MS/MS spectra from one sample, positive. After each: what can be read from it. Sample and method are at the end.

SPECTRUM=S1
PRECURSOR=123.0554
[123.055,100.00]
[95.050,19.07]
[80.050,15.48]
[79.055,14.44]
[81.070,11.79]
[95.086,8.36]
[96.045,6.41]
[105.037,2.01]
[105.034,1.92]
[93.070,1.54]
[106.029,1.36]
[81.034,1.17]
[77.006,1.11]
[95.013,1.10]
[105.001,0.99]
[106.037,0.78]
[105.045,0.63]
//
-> C6H7N2O+; most likely C6H6N2O as [M+H]+. No structure assigned. RT 5.0 min.

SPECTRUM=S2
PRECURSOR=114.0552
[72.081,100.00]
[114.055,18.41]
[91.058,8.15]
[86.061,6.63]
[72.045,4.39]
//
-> Best ion formula, uncertain: C5H8NO2+. Much of the strong signal is not assigned to this ion. RT 4.9 min.

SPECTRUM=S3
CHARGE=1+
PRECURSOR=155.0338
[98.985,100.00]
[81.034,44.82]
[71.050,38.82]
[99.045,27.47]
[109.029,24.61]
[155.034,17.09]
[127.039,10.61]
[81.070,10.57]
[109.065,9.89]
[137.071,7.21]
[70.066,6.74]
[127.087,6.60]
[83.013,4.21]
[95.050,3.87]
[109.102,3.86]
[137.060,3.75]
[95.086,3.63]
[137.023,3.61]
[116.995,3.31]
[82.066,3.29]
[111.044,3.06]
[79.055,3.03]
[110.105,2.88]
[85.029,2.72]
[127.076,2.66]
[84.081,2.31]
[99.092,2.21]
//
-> C7H7O4+; most likely C7H6O4 as [M+H]+. No structure assigned. Confidence 0.72. RT 4.8 min.
Peak assignments: 155.034 = precursor; 127.039 = C6H7O3+ (loss of CO); 109.029 = C6H5O2+ (loss of CH2O2); 99.045 = C5H7O2+ (loss of C2O2); 83.013 = C4H3O2+ (loss of C3H4O2); 81.034 = C5H5O+ (loss of C2H2O3); 71.050 = C4H7O+ (loss of C3O3)

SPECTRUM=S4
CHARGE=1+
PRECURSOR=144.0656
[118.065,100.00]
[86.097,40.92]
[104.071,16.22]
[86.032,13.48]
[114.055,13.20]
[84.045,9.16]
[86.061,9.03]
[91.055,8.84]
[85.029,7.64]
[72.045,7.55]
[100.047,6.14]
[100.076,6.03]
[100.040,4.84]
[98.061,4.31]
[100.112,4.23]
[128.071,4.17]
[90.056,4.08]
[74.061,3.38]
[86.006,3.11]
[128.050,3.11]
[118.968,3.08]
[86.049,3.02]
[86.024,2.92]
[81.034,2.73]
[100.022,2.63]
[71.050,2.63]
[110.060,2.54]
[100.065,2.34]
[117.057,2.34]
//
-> Best ion formula, uncertain: C6H10NO3+. This scan alone may not settle the call. Much of the strong signal is not assigned to this ion. RT 4.8 min.

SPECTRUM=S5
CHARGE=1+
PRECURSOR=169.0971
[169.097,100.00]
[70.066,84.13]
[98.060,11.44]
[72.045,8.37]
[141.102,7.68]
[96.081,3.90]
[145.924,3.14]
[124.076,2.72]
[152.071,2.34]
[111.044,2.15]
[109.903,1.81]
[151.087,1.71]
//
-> Likely Cyclo(-Ala-Pro), CC1N=C(O)C2CCCN2C1=O (C8H12N2O2, [M+H]+). Confidence 0.71. RT 5.1 min.
Peak assignments: 169.097 = precursor; 141.102 = C7H13N2O+ (loss of CO); 98.060 = C5H8NO+ (loss of C3H5NO); 96.081 = C6H10N+ (loss of C2H3NO2); 72.045 = C3H6NO+ (loss of C5H7NO); 70.066 = C4H8N+ pyrrolinium (proline/pyrrolidine immonium)
Candidates for C8H12N2O2 [M+H]+, with the chance of each: Cyclo(-Ala-Pro), CC1N=C(O)C2CCCN2C1=O 0.71; something else 0.29

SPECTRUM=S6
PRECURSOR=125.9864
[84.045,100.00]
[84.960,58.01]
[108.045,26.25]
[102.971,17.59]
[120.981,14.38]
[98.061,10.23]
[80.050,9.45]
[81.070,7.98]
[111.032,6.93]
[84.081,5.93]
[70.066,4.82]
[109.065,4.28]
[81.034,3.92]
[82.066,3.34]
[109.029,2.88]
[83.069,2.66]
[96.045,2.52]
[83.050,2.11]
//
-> No confident formula. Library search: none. RT 5.1 min.

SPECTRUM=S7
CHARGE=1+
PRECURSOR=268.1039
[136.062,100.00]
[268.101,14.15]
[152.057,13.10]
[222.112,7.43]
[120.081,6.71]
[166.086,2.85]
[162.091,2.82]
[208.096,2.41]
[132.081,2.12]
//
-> Tentatively Adenosine, Nc1ncnc2c1ncn2C1OC(CO)C(O)C1O (C10H13N5O4, [M+H]+). Confidence 0.66. RT 4.7 min.
Peak assignments: 268.101 = precursor; 152.057 = C5H6N5O+; 136.062 = C5H6N5+; 120.081 = C8H10N+
Candidates for C10H13N5O4 [M+H]+, with the chance of each: Adenosine, Nc1ncnc2c1ncn2C1OC(CO)C(O)C1O 0.66; something else 0.34

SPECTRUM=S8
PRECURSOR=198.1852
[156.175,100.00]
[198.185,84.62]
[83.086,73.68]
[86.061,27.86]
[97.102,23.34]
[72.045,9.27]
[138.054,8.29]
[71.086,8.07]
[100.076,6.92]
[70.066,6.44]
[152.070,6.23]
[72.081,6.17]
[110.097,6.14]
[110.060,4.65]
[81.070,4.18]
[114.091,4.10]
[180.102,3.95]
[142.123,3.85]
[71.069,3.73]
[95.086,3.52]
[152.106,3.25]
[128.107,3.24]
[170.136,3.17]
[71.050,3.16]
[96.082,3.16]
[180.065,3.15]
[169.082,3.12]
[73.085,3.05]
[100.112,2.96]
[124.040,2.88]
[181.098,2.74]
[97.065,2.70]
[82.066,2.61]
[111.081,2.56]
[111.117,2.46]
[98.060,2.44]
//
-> C12H24NO+; most likely C12H23NO as [M+H]+. No structure assigned. Confidence 0.83. RT 4.9 min.
Peak assignments: 198.185 = precursor; 156.175 = C10H22N+ (loss of C2H2O); 114.091 = C6H12NO+ (loss of C6H12); 110.097 = C7H12N+ (loss of C5H12O); 100.076 = C5H10NO+ (loss of C7H14); 97.102 = C7H13+; 86.061 = C4H8NO+; 83.086 = C6H11+; 81.070 = C6H9+; 72.081 = C4H10N+; 72.045 = C3H6NO+; 71.086 = C5H11+; 70.066 = C4H8N+

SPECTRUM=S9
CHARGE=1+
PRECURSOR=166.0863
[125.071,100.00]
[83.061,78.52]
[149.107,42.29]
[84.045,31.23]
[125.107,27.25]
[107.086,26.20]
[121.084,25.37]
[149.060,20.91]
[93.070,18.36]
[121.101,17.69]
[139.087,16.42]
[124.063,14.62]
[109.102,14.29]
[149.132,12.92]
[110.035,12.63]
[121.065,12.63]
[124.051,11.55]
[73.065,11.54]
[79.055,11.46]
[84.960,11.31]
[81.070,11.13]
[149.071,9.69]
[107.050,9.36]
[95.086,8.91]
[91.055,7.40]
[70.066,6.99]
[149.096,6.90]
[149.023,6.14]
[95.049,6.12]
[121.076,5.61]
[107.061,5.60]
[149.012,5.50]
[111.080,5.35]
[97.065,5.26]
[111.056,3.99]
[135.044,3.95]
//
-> C9H12NO2+; most likely C9H11NO2 as [M+H]+. No structure assigned. Much of the strong signal is not assigned to this ion. RT 4.7 min.

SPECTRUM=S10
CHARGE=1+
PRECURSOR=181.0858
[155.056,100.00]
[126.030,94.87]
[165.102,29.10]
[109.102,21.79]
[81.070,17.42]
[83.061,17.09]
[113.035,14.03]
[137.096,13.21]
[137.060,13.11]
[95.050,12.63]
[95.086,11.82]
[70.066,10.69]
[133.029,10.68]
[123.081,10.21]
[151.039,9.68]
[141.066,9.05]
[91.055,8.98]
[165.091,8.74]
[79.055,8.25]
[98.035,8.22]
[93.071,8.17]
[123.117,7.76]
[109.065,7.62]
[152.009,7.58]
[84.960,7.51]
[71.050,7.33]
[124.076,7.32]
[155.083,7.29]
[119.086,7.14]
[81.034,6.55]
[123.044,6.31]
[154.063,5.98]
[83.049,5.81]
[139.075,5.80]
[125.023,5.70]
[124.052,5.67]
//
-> Losses from the precursor: CO2 to 137.096, C3H2O3 to 95.086. Low-mass fragments fit 141.066 C6H9N2O2+, 137.096 C9H13O+, 125.023 C6H5O3+, 124.076 C7H10NO+, 123.081 C8H11O+, 123.044 C7H7O2+, 119.086 C9H11+, 113.035 C4H5N2O2+, 109.102 C8H13+, 109.065 C7H9O+, 98.035 C3H4N3O+, 95.086 C7H11+, 95.050 C6H7O+, 91.055 C7H7+, 83.049 C5H7O+, 81.070 C6H9+, 79.055 C6H7+, 70.066 C4H8N+. No confident formula. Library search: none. RT 5.0 min.

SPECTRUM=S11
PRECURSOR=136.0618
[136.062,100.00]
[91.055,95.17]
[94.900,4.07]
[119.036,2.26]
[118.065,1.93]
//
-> The ion is C5H6N5+. RT 5.0 min.

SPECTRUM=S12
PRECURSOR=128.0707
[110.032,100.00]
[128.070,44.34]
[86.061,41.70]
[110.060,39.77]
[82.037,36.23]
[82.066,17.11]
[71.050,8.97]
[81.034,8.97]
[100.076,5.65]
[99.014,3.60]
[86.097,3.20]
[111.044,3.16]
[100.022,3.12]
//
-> Best ion formula, uncertain: C6H10NO2+. The call may need more than this one scan. RT 5.1 min.

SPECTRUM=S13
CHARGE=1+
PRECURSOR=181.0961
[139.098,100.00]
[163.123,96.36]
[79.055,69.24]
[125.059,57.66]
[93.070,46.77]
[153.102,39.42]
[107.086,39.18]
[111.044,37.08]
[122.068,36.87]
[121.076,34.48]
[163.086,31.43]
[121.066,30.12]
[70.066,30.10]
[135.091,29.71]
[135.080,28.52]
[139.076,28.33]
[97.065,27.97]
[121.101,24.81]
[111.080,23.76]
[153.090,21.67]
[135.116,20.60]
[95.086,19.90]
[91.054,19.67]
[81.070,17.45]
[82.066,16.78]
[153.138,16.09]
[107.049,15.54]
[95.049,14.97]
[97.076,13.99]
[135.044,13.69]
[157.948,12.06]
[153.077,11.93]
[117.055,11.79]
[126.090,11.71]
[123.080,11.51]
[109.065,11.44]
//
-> Losses from the precursor: H2O to 163.086, CO to 153.102, CH2O2 to 135.091, C2H4O2 to 121.076. Low-mass fragments fit 139.098 C6H11N4+, 139.076 C8H11O2+, 125.059 C7H9O2+, 123.080 C8H11O+, 121.076 C7H9N2+, 111.080 C7H11O+, 111.044 C6H7O2+, 109.065 C7H9O+, 107.086 C8H11+, 107.049 C7H7O+, 97.076 C5H9N2+, 97.065 C6H9O+, 95.086 C7H11+, 95.049 C6H7O+, 93.070 C7H9+, 91.054 C7H7+, 82.066 C5H8N+, 81.070 C6H9+. No confident formula. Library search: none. RT 4.8 min.

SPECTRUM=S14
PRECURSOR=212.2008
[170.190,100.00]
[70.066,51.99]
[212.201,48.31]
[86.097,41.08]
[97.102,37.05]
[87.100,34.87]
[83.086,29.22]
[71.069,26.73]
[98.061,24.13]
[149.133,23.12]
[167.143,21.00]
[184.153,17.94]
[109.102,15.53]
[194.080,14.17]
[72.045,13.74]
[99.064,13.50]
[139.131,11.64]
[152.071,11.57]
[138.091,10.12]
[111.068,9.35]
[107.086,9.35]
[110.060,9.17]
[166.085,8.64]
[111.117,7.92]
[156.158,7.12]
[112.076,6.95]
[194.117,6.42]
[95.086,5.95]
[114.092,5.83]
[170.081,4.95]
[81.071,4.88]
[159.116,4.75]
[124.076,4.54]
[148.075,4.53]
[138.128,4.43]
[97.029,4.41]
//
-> C13H26NO+; most likely C13H25NO as [M+H]+. No structure assigned. Confidence 0.82. RT 5.1 min.
Peak assignments: 212.201 = precursor; 170.190 = C11H24N+ (loss of C2H2O); 167.143 = C11H19O+ (loss of C2H7N); 149.133 = C11H17+ (loss of C2H9NO); 138.128 = C9H16N+ (loss of C4H10O); 114.092 = C6H12NO+ (loss of C7H14); 112.076 = C6H10NO+; 111.117 = C8H15+; 109.102 = C8H13+; 107.086 = C8H11+; 98.061 = C5H8NO+; 97.102 = C7H13+; 95.086 = C7H11+; 86.097 = C5H12N+; 83.086 = C6H11+; 81.071 = C6H9+; 72.045 = C3H6NO+; 70.066 = C4H8N+

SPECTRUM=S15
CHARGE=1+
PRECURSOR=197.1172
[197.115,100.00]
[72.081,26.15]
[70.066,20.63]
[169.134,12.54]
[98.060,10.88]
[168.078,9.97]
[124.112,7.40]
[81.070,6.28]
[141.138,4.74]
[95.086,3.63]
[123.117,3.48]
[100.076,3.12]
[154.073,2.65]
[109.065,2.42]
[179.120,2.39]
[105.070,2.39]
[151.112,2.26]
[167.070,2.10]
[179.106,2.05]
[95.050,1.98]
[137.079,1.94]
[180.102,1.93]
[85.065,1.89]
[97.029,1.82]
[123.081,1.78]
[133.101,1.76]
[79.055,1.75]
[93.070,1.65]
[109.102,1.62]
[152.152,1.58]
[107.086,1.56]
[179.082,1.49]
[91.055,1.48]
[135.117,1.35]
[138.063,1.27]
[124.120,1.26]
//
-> Losses from the precursor: C2H2O3 to 123.117. Low-mass fragments fit 151.112 C10H15O+, 135.117 C10H15+, 133.101 C10H13+, 124.112 C8H14N+, 123.117 C9H15+, 123.081 C8H11O+, 109.102 C8H13+, 109.065 C7H9O+, 107.086 C8H11+, 105.070 C8H9+, 97.029 C5H5O2+, 95.086 C7H11+, 95.050 C6H7O+, 93.070 C7H9+, 85.065 C5H9O+, 81.070 C6H9+. No confident formula. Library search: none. RT 4.8 min.

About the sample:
MS platform: Q Exactive
Run details: medium: modified YMS agar; extract: ethyl acetate; run type: medium control
Study: Streptomyces scabiei 87.22 MYMm/YMSm/OBA positive and negative ionization mode
